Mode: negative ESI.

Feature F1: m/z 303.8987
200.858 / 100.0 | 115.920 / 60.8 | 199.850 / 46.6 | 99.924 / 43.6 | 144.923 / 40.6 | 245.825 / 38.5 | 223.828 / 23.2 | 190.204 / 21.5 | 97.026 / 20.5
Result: Reads as inorganic or metal-containing ion. Estimated probability 0.80. tR 775 s. CE 21.5.

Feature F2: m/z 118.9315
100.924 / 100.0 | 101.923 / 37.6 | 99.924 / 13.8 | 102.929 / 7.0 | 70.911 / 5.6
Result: Reads as inorganic or metal-containing ion. Estimated probability 0.80. The spectrum may be mixed. tR 775 s. CE 21.5.

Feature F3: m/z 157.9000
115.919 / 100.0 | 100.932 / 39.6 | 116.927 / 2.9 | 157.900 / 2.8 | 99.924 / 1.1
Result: Reads as inorganic or metal-containing ion. Estimated probability 0.80. tR 779 s. CE 21.5.

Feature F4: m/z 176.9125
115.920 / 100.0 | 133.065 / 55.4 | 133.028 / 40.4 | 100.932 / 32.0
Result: Reads as inorganic or metal-containing ion. Estimated probability 0.80. tR 782 s. CE 21.5.

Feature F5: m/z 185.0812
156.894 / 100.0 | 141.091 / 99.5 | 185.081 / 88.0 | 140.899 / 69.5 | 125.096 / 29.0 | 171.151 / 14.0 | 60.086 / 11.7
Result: Precursor loses CO2 to 141.091. The spectrum may be mixed. tR 786 s. CE 21.5.

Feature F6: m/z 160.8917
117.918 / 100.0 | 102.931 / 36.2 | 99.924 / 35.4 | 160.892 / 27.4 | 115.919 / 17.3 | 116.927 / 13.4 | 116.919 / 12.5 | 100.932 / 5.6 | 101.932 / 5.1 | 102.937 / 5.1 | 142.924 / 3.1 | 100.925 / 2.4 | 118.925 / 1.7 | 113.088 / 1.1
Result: Reads as inorganic or metal-containing ion. Estimated probability 0.80. The spectrum may be mixed. tR 802 s. CE 21.5.

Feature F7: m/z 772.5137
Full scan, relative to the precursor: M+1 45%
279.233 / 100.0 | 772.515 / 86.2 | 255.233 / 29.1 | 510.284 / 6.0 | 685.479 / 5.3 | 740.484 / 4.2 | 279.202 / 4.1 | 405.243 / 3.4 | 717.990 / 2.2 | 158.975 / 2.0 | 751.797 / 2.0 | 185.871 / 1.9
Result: Ion C41H75NO10P-, likely [M-H]- of C41H76NO10P; structure open. Estimated probability 0.80. tR 811 s. CE 21.5.
Possible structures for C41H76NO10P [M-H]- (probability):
- 0.15 CCCCCC=CCC=CCCCCCCCC(=O)OC(COC(=O)CCCCCCCCCCCCCCC)COP(=O)(O)OCCNCC(=O)O
- 0.85 other
Peak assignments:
- 772.515 C41H75NO10P- precursor
- 510.284 C23H45NO9P-
- 279.233 C18H31O2-
- 255.233 C16H31O2-

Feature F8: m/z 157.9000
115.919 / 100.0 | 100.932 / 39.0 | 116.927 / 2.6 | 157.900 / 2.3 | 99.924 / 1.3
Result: Reads as inorganic or metal-containing ion. Estimated probability 0.80. tR 821 s. CE 21.5.

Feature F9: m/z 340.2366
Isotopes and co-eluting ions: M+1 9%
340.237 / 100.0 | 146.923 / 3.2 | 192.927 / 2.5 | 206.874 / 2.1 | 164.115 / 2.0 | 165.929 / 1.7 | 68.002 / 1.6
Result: Ion formula C23H31O2-; adduct and structure open. The selected precursor is its M+1 isotope peak. tR 829 s. CE 21.5.

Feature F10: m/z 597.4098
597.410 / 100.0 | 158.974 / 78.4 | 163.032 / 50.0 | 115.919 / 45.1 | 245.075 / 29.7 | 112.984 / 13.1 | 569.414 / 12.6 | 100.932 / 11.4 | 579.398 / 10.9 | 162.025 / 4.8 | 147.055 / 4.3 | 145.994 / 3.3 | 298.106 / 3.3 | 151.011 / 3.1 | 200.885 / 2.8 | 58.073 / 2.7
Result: No confident match or formula. The spectrum may be mixed. tR 829 s. CE 21.5.

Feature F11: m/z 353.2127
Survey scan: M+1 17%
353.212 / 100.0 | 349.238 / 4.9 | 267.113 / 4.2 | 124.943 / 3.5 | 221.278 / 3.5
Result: Best ion formula, uncertain: C23H29O3-. This scan alone may not settle the call. tR 833 s. CE 21.5.

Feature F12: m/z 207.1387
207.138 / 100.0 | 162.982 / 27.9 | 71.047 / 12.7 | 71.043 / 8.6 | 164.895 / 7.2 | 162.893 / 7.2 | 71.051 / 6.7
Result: Best ion formula, uncertain: C13H19O2-. May be an in-source fragment. The spectrum may be mixed. tR 833 s. CE 21.5.

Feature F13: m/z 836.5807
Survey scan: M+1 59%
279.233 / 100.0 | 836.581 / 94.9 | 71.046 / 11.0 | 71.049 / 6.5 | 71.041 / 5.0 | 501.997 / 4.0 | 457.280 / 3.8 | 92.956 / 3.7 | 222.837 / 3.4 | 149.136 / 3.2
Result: Ion C47H83NO9P-, likely [M-H]- of C47H84NO9P; structure open. This scan alone may not settle the call. Estimated probability 0.73. tR 834 s. CE 21.5.
Possible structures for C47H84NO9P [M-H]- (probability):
- 0.14 CCCCCC=CCC=CCCCCCCCC(=O)OCC(COP(=O)(O)OCCNC(=O)CCCCC)OC(=O)CCCCCCCC=CCC=CCCCCC
- 0.04 CCCCCC=CCC=CCCCCCCCC(=O)OCC(COP(=O)(O)OCCNC(=O)CCCCC)OC(=O)CCCCCCCC=CC=CCCCCCC
- 0.04 CCCC=CCC=CCCCCCCCC(=O)OC(COC(=O)CCCCCCCC=CCC=CCCCCC)COP(=O)(O)OCCNC(=O)CCCCCCC
- 0.78 other
Peak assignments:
- 836.581 C47H83NO9P- precursor
- 279.233 C18H31O2-
- 71.049 C4H7O-

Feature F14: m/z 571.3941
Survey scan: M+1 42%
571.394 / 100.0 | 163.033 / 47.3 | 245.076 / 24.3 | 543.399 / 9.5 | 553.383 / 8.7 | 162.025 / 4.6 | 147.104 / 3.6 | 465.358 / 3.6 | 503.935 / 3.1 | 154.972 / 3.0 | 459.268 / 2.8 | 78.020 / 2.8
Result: Precursor loses H2O to 553.383, CO to 543.399. tR 843 s. CE 21.5.

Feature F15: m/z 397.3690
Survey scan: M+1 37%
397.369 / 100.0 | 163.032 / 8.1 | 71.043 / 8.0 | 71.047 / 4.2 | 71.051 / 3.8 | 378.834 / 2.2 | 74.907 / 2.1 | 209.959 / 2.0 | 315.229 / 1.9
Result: Ion formula C25H49O3-; adduct and structure open. This scan alone may not settle the call. tR 849 s. CE 21.5.

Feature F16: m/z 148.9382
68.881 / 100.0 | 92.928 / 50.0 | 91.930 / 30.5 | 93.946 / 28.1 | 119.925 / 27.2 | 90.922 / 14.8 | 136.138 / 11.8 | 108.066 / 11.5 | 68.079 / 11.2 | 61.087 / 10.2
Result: Reads as inorganic or metal-containing ion. Estimated probability 0.65. The spectrum may be mixed. tR 853 s. CE 21.5.

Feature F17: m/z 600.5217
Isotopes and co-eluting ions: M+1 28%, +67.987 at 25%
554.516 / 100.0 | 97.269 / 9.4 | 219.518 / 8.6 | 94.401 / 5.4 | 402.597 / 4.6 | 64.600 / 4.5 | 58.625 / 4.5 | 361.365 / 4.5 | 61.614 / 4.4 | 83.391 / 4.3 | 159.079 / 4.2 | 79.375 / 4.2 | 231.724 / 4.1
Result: Ion formula C35H70NO6-; adduct and structure open. Estimated probability 0.94. tR 855 s. CE 21.5.
Peak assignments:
- 554.516 C34H68NO4- (loss of CH2O2)

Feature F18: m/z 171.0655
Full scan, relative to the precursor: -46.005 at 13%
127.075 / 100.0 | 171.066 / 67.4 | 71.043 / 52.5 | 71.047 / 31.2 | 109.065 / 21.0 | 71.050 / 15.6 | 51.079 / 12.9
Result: Precursor loses CO2 to 127.075. tR 861 s. CE 21.5.

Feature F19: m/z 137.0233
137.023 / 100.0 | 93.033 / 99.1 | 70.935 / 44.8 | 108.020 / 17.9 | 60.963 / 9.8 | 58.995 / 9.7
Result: Precursor loses CO2 to 93.033. The spectrum may be mixed. tR 869 s. CE 21.5.

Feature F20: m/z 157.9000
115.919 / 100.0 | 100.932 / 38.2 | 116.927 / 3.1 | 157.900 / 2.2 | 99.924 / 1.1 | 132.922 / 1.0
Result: Reads as inorganic or metal-containing ion. Estimated probability 0.80. tR 870 s. CE 21.5.

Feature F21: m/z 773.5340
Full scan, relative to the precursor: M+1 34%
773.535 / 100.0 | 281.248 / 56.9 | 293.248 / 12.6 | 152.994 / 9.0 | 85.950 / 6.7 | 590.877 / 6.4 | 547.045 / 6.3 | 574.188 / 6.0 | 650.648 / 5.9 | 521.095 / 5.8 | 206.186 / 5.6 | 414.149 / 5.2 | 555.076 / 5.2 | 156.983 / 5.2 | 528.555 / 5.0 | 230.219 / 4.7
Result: Ion C42H78O10P-, likely [M-H]- of C42H79O10P; structure open. This scan alone may not settle the call. Estimated probability 0.79. tR 880 s. CE 21.5.
Peak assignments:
- 773.535 C42H78O10P- precursor
- 293.248 C19H33O2-
- 281.248 C18H33O2-

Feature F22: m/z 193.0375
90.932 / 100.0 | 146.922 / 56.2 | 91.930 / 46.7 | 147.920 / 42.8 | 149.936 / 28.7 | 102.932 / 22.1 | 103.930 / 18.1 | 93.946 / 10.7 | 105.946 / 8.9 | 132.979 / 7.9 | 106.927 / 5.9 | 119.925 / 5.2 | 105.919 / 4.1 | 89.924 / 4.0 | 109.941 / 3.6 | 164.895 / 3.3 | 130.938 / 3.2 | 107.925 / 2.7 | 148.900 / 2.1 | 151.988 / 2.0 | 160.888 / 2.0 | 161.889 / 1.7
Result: Reads as inorganic or metal-containing ion. Estimated probability 0.80. The spectrum may be mixed. tR 891 s. CE 21.5.

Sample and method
Organism: Solanum lycopersicum
MS platform: Thermo Q Exactive Plus Orbitrap
Preparation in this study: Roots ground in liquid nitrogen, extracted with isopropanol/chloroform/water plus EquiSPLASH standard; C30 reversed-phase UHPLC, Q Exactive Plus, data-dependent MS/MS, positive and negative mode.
Method: C30 reversed phase, negative mode
Strain: Moneymaker
Material: roots
Extract: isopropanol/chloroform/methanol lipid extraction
Treatment: control (no waterlogging)
Study: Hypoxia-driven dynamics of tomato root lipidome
